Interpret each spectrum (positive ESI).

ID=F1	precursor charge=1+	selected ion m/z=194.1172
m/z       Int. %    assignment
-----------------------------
194.1174  100       precursor
135.0439  64        C8H7O2+
58.0655   17        C3H8N+
Call: C11H16NO2+; most likely C11H16NO2 as [M]+. No structure assigned. Confidence 0.88. tR 1.7 min.
Chance of each structure for C11H16NO2 [M]+: 50% (4-carboxyphenyl)methyl-trimethylazanium, C[N+](C)(C)Cc1ccc(C(=O)O)cc1; 6% (3-carboxyphenyl)methyl-trimethylazanium, C[N+](C)(C)Cc1cccc(C(=O)O)c1; 44% other

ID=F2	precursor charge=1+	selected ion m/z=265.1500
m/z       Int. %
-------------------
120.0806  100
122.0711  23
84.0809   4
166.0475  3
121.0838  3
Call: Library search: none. Formula candidates: C9H21N4O5+ 0.63. Top candidate: [M+H]+ of C9H20N4O5. Under C9H21N4O5+: assigned ions: 122.0711 C6H8N3+, 120.0806 C8H10N+, 84.0809 C5H10N+. tR 1.4 min.

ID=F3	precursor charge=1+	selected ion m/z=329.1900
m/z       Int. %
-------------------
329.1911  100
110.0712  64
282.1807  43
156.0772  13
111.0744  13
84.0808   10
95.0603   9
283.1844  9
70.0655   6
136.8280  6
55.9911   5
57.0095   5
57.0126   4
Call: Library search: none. Formula: undetermined. Fragments with one fitting formula: 110.0712 C5H8N3+, 95.0603 C5H7N2+, 84.0808 C5H10N+, 70.0655 C4H8N+. Often a marker: 110.0712 (histidine immonium), 84.0808 (lysine or pipecolate immonium); isomers are possible. tR 1.3 min.

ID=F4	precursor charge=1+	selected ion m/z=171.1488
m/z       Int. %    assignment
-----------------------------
171.1490  100       precursor
89.0709   94        C3H9N2O+
72.0446   75        C3H6NO+
148.9770  66
130.9664  39
83.0854   18        C6H11+
107.9502  14
125.9611  12
89.9399   7
153.0907  5
147.9682  4
55.0547   4
141.9708  3
97.0077   3
105.1423  3
52.9855   3
Call: [M+H]+ of C9H18N2O; best candidate, uncertain: 3-Cyclohexyl-1,1-dimethylurea, CN(C)C(=O)NC1CCCCC1. Confidence 0.59. tR 1.7 min.
Chance of each structure for C9H18N2O [M+H]+: 59% 3-Cyclohexyl-1,1-dimethylurea, CN(C)C(=O)NC1CCCCC1; 41% other

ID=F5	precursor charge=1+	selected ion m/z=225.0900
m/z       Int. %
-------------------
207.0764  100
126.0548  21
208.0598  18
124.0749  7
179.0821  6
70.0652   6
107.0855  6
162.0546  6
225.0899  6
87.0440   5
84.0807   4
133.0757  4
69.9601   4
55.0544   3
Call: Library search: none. Formula: undetermined. Fragments with one fitting formula: 107.0855 C8H11+, 70.0652 C4H8N+. tR 1.5 min.

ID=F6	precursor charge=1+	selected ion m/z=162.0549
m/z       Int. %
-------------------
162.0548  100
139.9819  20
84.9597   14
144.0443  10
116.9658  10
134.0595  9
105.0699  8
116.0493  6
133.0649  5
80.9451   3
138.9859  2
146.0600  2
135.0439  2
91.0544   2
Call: Best ion formula, uncertain: C9H8NO2+. tR 1.5 min.

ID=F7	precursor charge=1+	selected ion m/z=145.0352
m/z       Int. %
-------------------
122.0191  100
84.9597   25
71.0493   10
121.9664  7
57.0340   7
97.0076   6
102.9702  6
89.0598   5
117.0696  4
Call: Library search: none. Formula: undetermined. Fragments with one fitting formula: 71.0493 C4H7O+. tR 1.3 min.

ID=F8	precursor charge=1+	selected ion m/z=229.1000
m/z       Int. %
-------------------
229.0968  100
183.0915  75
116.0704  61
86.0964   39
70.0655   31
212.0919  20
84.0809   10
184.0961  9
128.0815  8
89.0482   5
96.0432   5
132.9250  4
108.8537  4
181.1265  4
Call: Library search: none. Formula: undetermined. Fragments with one fitting formula: 116.0704 C5H10NO2+, 86.0964 C5H12N+, 84.0809 C5H10N+, 70.0655 C4H8N+. Often a marker: 86.0964 (leucine or isoleucine immonium), 70.0655 (proline immonium); isomers are possible. tR 1.3 min.

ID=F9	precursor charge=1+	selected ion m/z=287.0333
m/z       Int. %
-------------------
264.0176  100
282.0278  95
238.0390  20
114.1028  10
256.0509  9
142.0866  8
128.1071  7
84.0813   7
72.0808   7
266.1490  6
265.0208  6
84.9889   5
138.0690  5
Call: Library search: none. Formula: undetermined. Fragments with one fitting formula: 84.0813 C5H10N+, 72.0808 C4H10N+. tR 1.6 min.

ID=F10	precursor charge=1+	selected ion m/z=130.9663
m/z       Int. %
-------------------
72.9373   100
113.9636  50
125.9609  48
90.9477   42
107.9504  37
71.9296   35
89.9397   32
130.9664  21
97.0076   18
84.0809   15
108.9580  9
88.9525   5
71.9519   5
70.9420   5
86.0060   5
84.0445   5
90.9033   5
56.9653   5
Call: Reads as inorganic or metal-containing ion. Confidence 0.80. tR 1.6 min.

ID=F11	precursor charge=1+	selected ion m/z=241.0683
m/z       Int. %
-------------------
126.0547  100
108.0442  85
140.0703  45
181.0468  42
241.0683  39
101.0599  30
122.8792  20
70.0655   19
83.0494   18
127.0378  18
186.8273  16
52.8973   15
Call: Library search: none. Formula: undetermined. Neutral losses: C2H4O2 to 181.0468. Fragments with one fitting formula: 108.0442 C6H6NO+, 101.0599 C5H9O2+, 83.0494 C5H7O+, 70.0655 C4H8N+. Often a marker: 70.0655 (proline immonium); isomers are possible. tR 1.3 min.

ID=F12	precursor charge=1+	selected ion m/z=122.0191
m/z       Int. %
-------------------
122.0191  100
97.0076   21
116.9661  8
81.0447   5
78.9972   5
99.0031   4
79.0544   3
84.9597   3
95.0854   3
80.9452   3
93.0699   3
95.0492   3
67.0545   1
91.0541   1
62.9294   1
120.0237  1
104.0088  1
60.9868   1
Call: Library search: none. Formula: undetermined. tR 1.6 min.

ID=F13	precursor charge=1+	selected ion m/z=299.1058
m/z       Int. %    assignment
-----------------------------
136.0756  100       C8H10NO+
299.1060  36        precursor
162.0552  13        C9H8NO2+
210.0224  13        C9H8NO3S+
191.0809  8         C10H11N2O2+
70.0652   6         C4H8N+
Call: Best ion formula, uncertain: C13H19N2O4S+. Confidence 0.50. tR 1.3 min.

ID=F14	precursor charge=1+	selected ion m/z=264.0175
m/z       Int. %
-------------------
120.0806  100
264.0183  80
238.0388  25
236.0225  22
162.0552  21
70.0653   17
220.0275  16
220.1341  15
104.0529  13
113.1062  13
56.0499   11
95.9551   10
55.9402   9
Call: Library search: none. Formula candidates: C8H10NO7S+ 0.25. Neutral losses: CO to 236.0225, CO2 to 220.0275. Fragments with one fitting formula: 70.0653 C4H8N+, 56.0499 C3H6N+. Often a marker: 70.0653 (proline immonium); isomers are possible. tR 1.5 min.

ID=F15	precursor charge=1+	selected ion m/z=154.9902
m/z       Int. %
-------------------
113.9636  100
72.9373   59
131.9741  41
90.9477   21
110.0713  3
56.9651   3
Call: Reads as inorganic or metal-containing ion. Confidence 0.80. tR 1.3 min.

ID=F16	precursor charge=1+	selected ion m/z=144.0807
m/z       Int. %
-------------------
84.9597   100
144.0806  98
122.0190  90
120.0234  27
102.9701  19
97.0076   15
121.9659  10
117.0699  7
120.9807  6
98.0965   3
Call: Best ion formula, uncertain: C10H10N+. This ion alone may not settle the call. Some main peaks are unassigned, so the spectrum may be mixed. tR 1.2 min.

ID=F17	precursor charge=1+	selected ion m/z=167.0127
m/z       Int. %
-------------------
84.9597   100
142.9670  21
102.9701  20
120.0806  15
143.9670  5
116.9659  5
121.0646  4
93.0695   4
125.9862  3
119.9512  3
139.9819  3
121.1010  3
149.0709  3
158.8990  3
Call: Likely calcium adduct ion: CaC5H7N2O2+. Confidence 0.86. tR 1.4 min.

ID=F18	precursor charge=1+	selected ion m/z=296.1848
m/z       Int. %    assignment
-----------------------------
296.1852  100       precursor
196.1330  22        C11H18NO2+
136.0755  12        C8H10NO+
120.0811  12        C8H10N+
55.0547   6         C4H7+
166.0861  5         C9H12NO2+
101.0596  4         C5H9O2+
191.1170  4
84.0812   4         C5H10N+
83.0488   3         C5H7O+
197.1296  3
208.0607  3
247.0369  3
254.1492  3
59.0307   2
Call: Best ion formula, uncertain: C16H26NO4+. A better scan would help confirm this. Confidence 0.90. tR 1.4 min.

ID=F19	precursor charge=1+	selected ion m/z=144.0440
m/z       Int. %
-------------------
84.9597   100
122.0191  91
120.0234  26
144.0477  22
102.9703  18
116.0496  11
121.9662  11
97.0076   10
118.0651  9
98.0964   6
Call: Best ion formula, uncertain: C9H6NO+. A better scan would help confirm this. Some main peaks are unassigned, so the spectrum may be mixed. tR 1.5 min.

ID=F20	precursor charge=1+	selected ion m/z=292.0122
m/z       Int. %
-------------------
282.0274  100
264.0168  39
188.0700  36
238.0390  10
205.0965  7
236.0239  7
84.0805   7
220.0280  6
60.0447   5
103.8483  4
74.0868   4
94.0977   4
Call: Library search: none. Formula: undetermined. Neutral losses: CO to 264.0168. Fragments with one fitting formula: 84.0805 C5H10N+, 60.0447 C2H6NO+. tR 1.5 min.

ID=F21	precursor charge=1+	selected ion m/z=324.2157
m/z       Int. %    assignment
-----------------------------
324.2164  100       precursor
306.2065  35        C18H28NO3+
84.0806   6         C5H10N+
279.0061  6
264.1983  6
302.7129  5
Call: Best ion formula, uncertain: C18H30NO4+. Confidence 0.88. tR 1.6 min.
Chance of each structure for C18H29NO4 [M+H]+: 13% CCC(O)c1ccc(OCC(O)CN2CCCCC2)c(OC)c1; 87% other

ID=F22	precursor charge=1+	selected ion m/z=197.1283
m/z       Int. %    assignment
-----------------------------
134.0962  100       C9H12N+
84.0808   36        C5H10N+
197.1279  20        precursor
174.9849  18
98.0598   13        C5H8NO+
130.0864  12        C6H12NO2+ (piece *CCCCC(N)C(=O)O)
152.1062  4
Call: Likely alpha-Amino-1H-pyrrole-1-hexanoic acid, NC(CCCCn1cccc1)C(=O)O (C10H16N2O2, [M+H]+). Confidence 0.71. tR 1.4 min.
Chance of each structure for C10H16N2O2 [M+H]+: 71% alpha-Amino-1H-pyrrole-1-hexanoic acid, NC(CCCCn1cccc1)C(=O)O; 29% other

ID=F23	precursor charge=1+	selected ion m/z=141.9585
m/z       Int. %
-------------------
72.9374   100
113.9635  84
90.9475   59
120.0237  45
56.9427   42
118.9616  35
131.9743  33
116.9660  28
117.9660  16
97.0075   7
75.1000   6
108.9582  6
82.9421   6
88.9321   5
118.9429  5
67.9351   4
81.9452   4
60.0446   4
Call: Reads as inorganic or metal-containing ion. Confidence 0.80. tR 1.2 min.

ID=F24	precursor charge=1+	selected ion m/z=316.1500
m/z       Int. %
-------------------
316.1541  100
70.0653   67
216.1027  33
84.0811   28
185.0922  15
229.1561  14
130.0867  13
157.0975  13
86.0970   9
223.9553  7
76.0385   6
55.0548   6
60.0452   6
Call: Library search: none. Formula: undetermined. Fragments with one fitting formula: 157.0975 C7H13N2O2+, 130.0867 C6H12NO2+, 86.0970 C5H12N+, 84.0811 C5H10N+, 70.0653 C4H8N+, 55.0548 C4H7+. Often a marker: 84.0811 (lysine or pipecolate immonium), 70.0653 (proline immonium); isomers are possible. tR 1.2 min.

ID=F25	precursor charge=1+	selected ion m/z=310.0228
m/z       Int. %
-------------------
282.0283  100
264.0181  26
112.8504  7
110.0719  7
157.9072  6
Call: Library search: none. Formula candidates: C9H12NO9S+ 0.10. Neutral losses: CO to 282.0283, CH2O2 to 264.0181. tR 1.5 min.

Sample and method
Organism: Mus musculus
Acquired on: Q Exactive
Study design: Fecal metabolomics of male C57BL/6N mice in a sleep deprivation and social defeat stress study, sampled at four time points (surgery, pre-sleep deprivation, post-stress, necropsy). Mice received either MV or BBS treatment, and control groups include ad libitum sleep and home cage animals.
Run details: material: stool; sleep: ad libitum; latitude and longitude as deposited: 42.06 N, 87.67 W; method: C18 reverse phase, positive mode, Q Exactive; time: surgery; treatment: MV; extract: methanol-water (1:1); strain: C57BL/6N
Study: ONR Primary - Stool
Repository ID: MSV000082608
